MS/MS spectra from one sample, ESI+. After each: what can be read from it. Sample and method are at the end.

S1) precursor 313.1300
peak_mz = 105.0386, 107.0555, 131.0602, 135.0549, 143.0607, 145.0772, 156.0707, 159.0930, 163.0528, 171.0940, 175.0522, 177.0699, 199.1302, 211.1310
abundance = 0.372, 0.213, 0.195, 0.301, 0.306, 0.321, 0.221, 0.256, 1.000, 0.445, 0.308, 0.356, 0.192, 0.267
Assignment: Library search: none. No formula scored well. Low-mass fragments fit 143.0607 C9H7N2+, 131.0602 C8H7N2+. It comes off at 3.5 min.

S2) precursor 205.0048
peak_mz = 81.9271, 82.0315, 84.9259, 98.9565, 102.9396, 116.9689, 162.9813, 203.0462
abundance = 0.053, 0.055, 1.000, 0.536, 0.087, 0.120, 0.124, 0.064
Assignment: Likely inorganic or metal-containing ion. Confidence 0.80. It comes off at 5.4 min.

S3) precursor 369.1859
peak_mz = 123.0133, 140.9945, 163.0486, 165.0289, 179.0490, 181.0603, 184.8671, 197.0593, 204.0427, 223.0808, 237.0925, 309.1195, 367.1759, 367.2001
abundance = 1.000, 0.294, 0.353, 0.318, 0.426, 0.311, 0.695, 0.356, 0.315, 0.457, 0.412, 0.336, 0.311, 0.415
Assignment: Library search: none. No formula scored well. Low-mass fragments fit 165.0289 C7H5N2O3+. It comes off at 9.9 min.

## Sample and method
Acquired on: maXis
Preparation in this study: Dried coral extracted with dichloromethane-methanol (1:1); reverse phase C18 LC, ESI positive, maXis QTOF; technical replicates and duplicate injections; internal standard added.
Run details: material: cembrane diterpene reference compounds; extract: dichloromethane-methanol (1:1); run type: standard; method: C18 reverse phase, ESI positive, maXis
Dataset: Sarcophyton coral samples from Palau
Keywords: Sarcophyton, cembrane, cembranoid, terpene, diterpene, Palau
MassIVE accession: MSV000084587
